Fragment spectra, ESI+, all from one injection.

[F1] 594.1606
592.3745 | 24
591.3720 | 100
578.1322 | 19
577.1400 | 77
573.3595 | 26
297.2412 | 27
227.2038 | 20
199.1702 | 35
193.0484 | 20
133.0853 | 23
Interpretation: Not annotated. RT 6.1 min.

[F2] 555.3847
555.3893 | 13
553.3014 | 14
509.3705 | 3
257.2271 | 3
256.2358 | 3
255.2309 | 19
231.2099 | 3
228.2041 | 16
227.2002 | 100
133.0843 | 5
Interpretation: Unknown. RT 6.7 min.

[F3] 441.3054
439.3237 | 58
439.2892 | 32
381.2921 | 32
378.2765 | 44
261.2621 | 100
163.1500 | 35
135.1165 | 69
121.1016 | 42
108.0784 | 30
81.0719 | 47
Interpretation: Low-mass fragments fit 135.1165 C10H15+, 121.1016 C9H13+. RT 7.3 min.

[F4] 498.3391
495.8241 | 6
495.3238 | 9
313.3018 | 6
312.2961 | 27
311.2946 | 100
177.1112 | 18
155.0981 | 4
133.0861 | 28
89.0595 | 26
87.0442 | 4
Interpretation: Low-mass fragments fit 89.0595 C4H9O2+. Possible markers: 89.0595 (polyethylene glycol unit). RT 7.9 min.

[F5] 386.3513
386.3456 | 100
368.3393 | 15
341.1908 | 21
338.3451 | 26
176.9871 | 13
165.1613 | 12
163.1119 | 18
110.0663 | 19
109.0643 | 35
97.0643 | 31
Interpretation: Precursor loses H2O to 368.3393. Low-mass fragments fit 163.1119 C11H15O+. RT 9.4 min.

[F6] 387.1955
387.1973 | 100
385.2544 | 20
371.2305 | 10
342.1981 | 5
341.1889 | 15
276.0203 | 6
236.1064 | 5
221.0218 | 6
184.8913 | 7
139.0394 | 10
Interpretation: Precursor loses CH2O2 to 341.1889. Low-mass fragments fit 139.0394 C7H7O3+. RT 10.5 min.

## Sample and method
Organism: Homo sapiens
Mass spectrometer: maXis
Study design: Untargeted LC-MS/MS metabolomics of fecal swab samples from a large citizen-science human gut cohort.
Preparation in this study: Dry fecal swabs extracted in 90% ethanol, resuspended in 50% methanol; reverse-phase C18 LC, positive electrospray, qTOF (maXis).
Clinical group: unhealthy (not otherwise specified)
Material: feces
Extract: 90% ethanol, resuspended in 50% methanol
Title: AmericanGut3K dataset
Keywords: Fecal
